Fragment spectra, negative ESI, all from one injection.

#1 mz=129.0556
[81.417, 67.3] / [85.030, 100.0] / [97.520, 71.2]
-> Ion formula probably C6H9O3-. This scan alone may not settle the call. The spectrum may be mixed. RT = 389 s CE 30.

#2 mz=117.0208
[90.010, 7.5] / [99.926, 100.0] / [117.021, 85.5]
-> Reads as inorganic or metal-containing ion. Estimated probability 0.65. The spectrum may be mixed. RT = 382 s CE 40.

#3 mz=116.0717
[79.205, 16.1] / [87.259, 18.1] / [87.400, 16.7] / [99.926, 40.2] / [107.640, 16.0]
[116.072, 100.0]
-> Ion formula probably C5H10NO2-. This scan alone may not settle the call. The spectrum may be mixed. RT = 387 s CE 30.

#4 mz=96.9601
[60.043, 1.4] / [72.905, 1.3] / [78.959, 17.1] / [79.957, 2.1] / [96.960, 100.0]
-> Reads as inorganic or metal-containing ion. Estimated probability 0.65. RT = 370 s CE 40.

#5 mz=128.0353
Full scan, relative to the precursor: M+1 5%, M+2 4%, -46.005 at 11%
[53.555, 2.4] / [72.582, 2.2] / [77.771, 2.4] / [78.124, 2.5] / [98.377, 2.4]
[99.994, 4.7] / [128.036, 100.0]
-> The ion is C5H6NO3-. This scan alone may not settle the call. RT = 377 s CE 20.

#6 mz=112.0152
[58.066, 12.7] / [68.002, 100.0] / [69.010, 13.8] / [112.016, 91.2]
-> C3H2N3O2-; most likely C3H3N3O2 as [M-H]-. No structure assigned. Estimated probability 0.86. The spectrum may be mixed. RT = 370 s CE 40.
Possible structures for C3H3N3O2 [M-H]- (probability): Nitroimidazole, O=[N+]([O-])c1ncc[nH]1 0.26; 3-imino-2-nitrosoprop-2-enamide, N=C=C(N=O)C(N)=O 0.04; 2H-1,2,4-triazine-3,5-dione, O=c1cn[nH]c(=O)[nH]1 0.03; something else 0.67
Annotated peaks: 112.016: C3H2N3O2- precursor; 69.010: C2HN2O- (HNCO lost); 68.002: C2N2O-•

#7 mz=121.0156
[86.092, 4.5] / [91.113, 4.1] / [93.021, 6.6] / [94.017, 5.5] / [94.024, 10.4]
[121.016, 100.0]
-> Ion formula probably C4HN4O-. This scan alone may not settle the call. The spectrum may be mixed. RT = 381 s CE 40.

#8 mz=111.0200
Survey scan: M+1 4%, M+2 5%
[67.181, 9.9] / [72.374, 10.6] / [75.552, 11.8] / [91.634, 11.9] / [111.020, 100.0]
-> The ion is C4H3N2O2-. This scan alone may not settle the call. RT = 391 s CE 30.

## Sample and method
MS platform: Thermo Orbitrap Exploris 120
Method: QC scan range m/z 70-160
Run type: pooled QC
Sample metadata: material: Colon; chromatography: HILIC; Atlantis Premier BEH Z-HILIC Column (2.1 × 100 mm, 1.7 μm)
Data set: Untargeted metabolomics of the colon tissues from TIGARf/f mice and TIGARf/fVil1-Cre mice
